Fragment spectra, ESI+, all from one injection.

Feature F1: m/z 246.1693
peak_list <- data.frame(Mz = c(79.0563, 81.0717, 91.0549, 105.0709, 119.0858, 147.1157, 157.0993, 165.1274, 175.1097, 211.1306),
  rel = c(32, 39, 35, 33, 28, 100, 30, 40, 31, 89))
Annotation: Ion formula C12H24NO4+; adduct and structure open. This ion alone may not settle the call. It comes off at 1064 s.

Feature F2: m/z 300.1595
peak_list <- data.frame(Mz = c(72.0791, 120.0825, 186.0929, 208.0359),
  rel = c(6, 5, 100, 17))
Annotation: Candidate ion formulas, none certain: C18H22NO3+ 0.83. If right, neutral C18H21NO3, [M+H]+. It comes off at 1068 s.

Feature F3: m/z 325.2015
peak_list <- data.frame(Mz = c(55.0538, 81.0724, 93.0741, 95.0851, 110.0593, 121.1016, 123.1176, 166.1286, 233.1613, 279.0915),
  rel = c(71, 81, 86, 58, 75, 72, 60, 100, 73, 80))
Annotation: Ion formula probably C18H29O5+. This spectrum alone may not be enough to confirm it. Some main peaks are unassigned, so the spectrum may be mixed. It comes off at 1074 s.

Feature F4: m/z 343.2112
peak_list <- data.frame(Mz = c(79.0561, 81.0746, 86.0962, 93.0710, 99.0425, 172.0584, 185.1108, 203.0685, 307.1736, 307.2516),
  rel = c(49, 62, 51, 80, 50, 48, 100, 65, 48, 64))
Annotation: Low-mass fragments fit 93.0710 C7H9+, 86.0962 C5H12N+. Possible markers: 86.0962 (leucine or isoleucine immonium). It comes off at 1067 s.

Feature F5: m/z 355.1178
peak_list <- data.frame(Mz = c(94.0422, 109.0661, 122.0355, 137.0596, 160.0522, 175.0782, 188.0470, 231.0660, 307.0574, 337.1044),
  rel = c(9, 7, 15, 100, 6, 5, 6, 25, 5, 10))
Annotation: Ion C20H19O6+, likely [M+H]+ of C20H18O6; structure open. Confidence 0.83. It comes off at 1067 s.
Fragment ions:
- m/z 109.0661 C7H9O+
- m/z 122.0355 C7H6O2+•
- m/z 137.0596 C8H9O2+
- m/z 231.0660 C13H11O4+
Chance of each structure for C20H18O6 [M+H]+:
- COc1cc(C2Oc3c(OC)cc(C=CC=O)cc3C2C=O)ccc1O 8%
- COc1cc(C=C(C=O)c2c(C=CC=O)ccc(OC)c2O)ccc1O 8%
- COc1cc(C=C(C=O)C(C=O)=Cc2ccc(O)c(OC)c2)ccc1O 7%
- COc1cc(C=C(C=O)c2cc(C=CC=O)cc(OC)c2O)ccc1O 4%
- something else 73%

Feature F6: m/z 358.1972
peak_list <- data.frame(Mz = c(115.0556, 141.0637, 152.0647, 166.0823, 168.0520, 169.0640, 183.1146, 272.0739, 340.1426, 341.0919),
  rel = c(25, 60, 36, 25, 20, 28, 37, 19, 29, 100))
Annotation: Ion formula probably C16H28N3O6+. This spectrum alone may not be enough to confirm it. It comes off at 1069 s.

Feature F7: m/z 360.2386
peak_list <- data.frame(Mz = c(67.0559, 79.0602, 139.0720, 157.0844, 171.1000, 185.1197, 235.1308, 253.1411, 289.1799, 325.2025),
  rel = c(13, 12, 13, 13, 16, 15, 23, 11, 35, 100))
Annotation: Precursor loses H2O + NH3 to 325.2025. It comes off at 1074 s.

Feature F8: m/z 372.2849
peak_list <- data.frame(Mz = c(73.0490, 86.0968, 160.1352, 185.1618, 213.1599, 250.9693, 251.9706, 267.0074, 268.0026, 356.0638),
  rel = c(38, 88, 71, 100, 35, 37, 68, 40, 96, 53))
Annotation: Ion C19H38N3O4+, likely [M+H]+ of C19H37N3O4; structure open. Some main peaks are unassigned, so the spectrum may be mixed. It comes off at 1060 s.

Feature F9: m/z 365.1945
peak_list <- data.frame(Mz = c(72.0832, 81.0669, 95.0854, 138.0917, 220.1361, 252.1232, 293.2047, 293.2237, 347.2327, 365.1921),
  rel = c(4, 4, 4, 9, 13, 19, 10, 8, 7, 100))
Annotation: Low-mass fragments fit 95.0854 C7H11+. It comes off at 1067 s.

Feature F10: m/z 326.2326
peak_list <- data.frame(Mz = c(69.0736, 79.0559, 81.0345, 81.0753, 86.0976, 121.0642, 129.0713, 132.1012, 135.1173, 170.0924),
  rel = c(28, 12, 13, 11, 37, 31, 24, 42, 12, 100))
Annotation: Ion formula probably C18H32NO4+. Confidence 0.74. It comes off at 1073 s.
Fragment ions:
- m/z 81.0345 C5H5O+
- m/z 86.0976 C5H12N+
- m/z 121.0642 C8H9O+
- m/z 129.0713 C10H9+
- m/z 132.1012 C6H14NO2+
- m/z 135.1173 C10H15+
Chance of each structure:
- N-<9,10-dihydrojasmonoyl>-(S)-isoleucine, CCCCCC1C(=O)CCC1CC(=O)NC(C(=O)O)C(C)CC as [M+H]+ 30%
- N-[[3-Hydroxy-2-(2-pentenyl)cyclopentyl]acetyl]isoleucine, CCC=CCC1C(O)CCC1CC(=O)NC(C(=O)O)C(C)CC as [M+H]+ 5%
- CC(C)CC(NC(=O)CCCCCCCCCCC(=O)O)C(=O)O as [M+H-H2O]+ (in silico) 3%
- something else 62%

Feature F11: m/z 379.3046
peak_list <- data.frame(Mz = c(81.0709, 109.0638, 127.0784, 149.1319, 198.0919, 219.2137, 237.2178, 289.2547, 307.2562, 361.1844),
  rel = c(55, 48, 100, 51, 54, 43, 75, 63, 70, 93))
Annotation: Ion formula probably C20H43O6+. This ion alone may not settle the call. Some main peaks are unassigned, so the spectrum may be mixed. It comes off at 1060 s.

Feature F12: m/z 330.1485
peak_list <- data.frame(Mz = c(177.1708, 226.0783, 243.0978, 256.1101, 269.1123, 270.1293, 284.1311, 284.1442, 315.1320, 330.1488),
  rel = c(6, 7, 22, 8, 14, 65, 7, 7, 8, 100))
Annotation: Ion C22H20NO2+, likely [M+H]+ of C22H19NO2; structure open. Confidence 0.75. It comes off at 1063 s.
Fragment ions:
- m/z 226.0783 C18H10+•
- m/z 270.1293 C20H16N+ loss of C2H4O2
- m/z 284.1442 C21H18N+ loss of CH2O2
- m/z 330.1488 precursor

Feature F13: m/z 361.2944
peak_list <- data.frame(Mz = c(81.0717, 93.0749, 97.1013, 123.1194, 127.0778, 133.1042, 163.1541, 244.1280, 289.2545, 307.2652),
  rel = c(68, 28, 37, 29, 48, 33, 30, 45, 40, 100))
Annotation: Ion formula probably C20H41O5+. Some main peaks are unassigned, so the spectrum may be mixed. It comes off at 1060 s.

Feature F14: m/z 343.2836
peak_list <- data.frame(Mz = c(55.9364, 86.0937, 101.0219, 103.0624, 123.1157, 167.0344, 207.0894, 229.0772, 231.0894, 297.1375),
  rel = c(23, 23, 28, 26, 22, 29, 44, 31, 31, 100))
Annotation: Ion formula probably C20H39O4+. This ion alone may not settle the call. Some main peaks are unassigned, so the spectrum may be mixed. It comes off at 1061 s.

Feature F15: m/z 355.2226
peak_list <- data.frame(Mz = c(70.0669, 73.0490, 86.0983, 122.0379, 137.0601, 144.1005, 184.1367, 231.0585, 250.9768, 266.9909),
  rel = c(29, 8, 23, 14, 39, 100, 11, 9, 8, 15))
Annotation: Ion formula probably C18H31N2O5+. This scan alone may not settle the call. It comes off at 1073 s.

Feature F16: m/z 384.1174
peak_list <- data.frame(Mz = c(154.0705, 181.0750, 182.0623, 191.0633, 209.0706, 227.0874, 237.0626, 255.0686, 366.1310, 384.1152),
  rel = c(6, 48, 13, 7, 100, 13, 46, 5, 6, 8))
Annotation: Ion C19H18N3O6+, likely [M+H]+ of C19H17N3O6; structure open. Class: Carboxylic acids and derivatives. Confidence 0.87. It comes off at 1065 s.
Fragment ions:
- m/z 181.0750 C9H11NO3+•
- m/z 209.0706 C13H9N2O+
- m/z 227.0874 C18H11+
- m/z 237.0626 C11H11NO5+•
Chance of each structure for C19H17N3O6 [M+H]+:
- CC(=O)c1nc(C(=O)NC(CCC(=O)O)C(=O)O)cc2c1[nH]c1ccccc12 48%
- something else 52%

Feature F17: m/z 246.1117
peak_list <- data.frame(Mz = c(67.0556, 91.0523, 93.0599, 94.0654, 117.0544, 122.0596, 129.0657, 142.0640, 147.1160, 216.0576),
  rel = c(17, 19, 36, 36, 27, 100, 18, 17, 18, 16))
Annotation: Ion formula probably C14H16NO3+. It comes off at 1069 s.

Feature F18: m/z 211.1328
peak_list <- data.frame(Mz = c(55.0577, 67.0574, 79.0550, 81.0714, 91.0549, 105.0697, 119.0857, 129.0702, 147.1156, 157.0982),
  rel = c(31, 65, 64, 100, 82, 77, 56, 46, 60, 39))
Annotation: Ion formula C12H19O3+; adduct and structure open. This ion alone may not settle the call. It comes off at 1064 s.

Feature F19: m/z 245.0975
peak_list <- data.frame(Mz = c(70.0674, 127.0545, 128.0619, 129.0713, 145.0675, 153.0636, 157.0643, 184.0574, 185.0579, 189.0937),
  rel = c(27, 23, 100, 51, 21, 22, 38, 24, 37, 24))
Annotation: Low-mass fragments fit 127.0545 C10H7+. It comes off at 1070 s.

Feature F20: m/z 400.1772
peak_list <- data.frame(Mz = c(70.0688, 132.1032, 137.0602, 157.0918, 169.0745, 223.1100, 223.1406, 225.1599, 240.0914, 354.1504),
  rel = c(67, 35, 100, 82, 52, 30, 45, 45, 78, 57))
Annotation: Low-mass fragments fit 132.1032 C6H14NO2+. It comes off at 1068 s.

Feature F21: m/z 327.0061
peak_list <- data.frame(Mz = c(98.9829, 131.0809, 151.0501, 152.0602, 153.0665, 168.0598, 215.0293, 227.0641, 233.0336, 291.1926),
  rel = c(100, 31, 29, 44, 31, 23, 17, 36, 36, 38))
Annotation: Unassigned. It comes off at 1070 s.

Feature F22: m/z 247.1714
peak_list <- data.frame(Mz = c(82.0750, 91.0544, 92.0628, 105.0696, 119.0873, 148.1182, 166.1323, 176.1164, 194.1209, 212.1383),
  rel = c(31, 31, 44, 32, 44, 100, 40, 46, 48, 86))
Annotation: Low-mass fragments fit 91.0544 C7H7+. Possible markers: 91.0544 (benzyl or tropylium). It comes off at 1065 s.

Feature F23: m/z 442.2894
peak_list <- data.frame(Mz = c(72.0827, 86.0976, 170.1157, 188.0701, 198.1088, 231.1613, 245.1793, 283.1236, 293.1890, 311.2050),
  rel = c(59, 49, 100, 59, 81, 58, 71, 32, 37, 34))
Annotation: Low-mass fragments fit 86.0976 C5H12N+. Possible markers: 86.0976 (leucine or isoleucine immonium). It comes off at 1061 s.

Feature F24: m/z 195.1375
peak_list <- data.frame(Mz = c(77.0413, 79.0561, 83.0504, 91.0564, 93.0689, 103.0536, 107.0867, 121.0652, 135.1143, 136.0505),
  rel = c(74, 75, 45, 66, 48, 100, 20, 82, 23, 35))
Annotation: Ion formula probably C12H19O2+. This spectrum alone may not be enough to confirm it. Some main peaks are unassigned, so the spectrum may be mixed. It comes off at 1061 s.

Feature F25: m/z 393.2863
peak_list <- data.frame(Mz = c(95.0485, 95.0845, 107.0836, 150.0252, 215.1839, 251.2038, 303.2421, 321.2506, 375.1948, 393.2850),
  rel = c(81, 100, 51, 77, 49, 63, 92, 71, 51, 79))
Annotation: Unassigned. It comes off at 1067 s.

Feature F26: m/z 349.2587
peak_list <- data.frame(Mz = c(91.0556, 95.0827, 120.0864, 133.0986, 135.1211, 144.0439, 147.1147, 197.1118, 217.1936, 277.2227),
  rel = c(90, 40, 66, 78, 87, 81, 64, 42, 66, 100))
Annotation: Unknown. It comes off at 1062 s.

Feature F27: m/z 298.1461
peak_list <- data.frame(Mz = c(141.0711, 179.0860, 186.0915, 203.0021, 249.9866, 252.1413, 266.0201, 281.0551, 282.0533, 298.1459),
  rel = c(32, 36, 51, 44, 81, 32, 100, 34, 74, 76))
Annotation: Precursor loses CH2O2 to 252.1413. Low-mass fragments fit 141.0711 C11H9+. It comes off at 1063 s.

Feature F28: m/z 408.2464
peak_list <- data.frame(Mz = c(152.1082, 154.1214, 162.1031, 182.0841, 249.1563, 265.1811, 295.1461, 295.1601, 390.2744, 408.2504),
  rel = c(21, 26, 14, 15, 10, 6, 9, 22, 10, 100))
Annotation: Ion formula probably C19H35N3NaO5+. This ion alone may not settle the call. Confidence 0.69. It comes off at 1062 s.
Fragment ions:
- m/z 152.1082 C9H14NO+
- m/z 154.1214 C7H17NNaO+
- m/z 162.1031 C9H12N3+
- m/z 182.0841 C12H10N2+•
- m/z 249.1563 C12H22N2NaO2+
- m/z 265.1811 C16H25O3+
- m/z 408.2504 precursor

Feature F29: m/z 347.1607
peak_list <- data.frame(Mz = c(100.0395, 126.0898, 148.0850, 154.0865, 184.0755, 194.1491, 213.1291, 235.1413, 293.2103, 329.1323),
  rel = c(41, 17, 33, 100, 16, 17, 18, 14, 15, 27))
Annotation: Ion formula probably C18H28KO4+. This ion alone may not settle the call. Some main peaks are unassigned, so the spectrum may be mixed. It comes off at 1072 s.

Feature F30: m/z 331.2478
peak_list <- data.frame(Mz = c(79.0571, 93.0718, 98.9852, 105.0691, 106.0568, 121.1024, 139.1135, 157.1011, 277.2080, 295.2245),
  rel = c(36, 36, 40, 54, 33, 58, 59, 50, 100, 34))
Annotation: Ion formula probably C18H35O5+. This ion alone may not settle the call. Some main peaks are unassigned, so the spectrum may be mixed. It comes off at 1067 s.

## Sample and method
Source given for the study: vinegar
Instrument: Agilent 5977B,  TripleTOF5600
Material: commercial vinegar
Data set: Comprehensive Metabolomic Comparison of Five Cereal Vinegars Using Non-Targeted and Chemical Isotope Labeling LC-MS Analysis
